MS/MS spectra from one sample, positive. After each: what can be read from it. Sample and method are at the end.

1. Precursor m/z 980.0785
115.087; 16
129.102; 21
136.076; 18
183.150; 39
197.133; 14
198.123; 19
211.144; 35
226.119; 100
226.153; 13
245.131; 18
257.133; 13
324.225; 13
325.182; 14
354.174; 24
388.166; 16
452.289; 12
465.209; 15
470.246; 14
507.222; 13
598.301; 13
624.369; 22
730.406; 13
Fragments with one fitting formula: 136.076 C8H10NO+, 129.102 C6H13N2O+, 115.087 C5H11N2O+. Possible markers: 136.076 (tyrosine immonium). RT 5.0 min.

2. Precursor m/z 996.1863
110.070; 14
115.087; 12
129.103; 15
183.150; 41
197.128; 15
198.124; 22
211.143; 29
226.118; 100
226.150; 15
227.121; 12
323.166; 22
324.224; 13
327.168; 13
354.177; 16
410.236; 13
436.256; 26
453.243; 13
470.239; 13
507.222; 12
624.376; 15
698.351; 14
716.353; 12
Fragments with one fitting formula: 129.103 C6H13N2O+, 115.087 C5H11N2O+. RT 5.0 min.

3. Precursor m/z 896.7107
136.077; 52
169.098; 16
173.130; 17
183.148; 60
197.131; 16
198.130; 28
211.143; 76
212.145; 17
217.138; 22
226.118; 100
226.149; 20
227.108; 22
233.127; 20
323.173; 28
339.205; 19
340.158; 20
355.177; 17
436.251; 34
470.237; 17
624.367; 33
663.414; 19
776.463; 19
No annotation. RT 5.0 min.

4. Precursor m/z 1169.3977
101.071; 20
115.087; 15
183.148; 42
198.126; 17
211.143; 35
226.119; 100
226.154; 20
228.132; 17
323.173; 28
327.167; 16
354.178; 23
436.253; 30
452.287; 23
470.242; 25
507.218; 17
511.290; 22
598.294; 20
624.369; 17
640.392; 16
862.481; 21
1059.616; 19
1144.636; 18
Fragments with one fitting formula: 115.087 C5H11N2O+, 101.071 C4H9N2O+. RT 5.1 min.

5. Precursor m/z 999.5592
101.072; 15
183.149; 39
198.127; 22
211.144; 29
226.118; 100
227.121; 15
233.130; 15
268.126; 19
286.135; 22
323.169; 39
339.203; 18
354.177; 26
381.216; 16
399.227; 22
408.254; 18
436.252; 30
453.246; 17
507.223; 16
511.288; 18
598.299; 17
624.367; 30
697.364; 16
Unknown. RT 5.2 min.

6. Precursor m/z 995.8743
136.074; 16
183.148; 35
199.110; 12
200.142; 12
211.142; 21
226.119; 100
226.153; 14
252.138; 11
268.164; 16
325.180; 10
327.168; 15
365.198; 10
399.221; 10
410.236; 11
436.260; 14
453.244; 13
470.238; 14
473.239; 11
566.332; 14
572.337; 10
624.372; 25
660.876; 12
Best ion formula, uncertain: C63H115N2O6+. Another ion of the same compound would help confirm this. RT 5.4 min.

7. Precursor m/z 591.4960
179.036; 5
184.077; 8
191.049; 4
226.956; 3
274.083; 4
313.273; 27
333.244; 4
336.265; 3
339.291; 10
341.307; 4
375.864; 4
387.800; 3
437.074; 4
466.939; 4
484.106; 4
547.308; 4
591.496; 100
Best ion formula, uncertain: C35H68NaO5+. RT 8.6 min.

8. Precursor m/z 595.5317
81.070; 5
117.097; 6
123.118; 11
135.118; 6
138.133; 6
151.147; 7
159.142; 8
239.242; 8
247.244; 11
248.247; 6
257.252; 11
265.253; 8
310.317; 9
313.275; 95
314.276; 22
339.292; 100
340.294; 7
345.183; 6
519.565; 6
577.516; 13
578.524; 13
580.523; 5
Best ion formula, uncertain: C37H71O5+. This scan alone may not settle the call. RT 8.8 min.

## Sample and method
Source: Homo sapiens
MS platform: maXis
Material: breast milk
Method: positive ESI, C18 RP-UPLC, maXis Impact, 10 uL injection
Clinical group: healthy
Extract: methanol-water (4:1)
Keywords: breast milk, GNPS, SEED CMI
MassIVE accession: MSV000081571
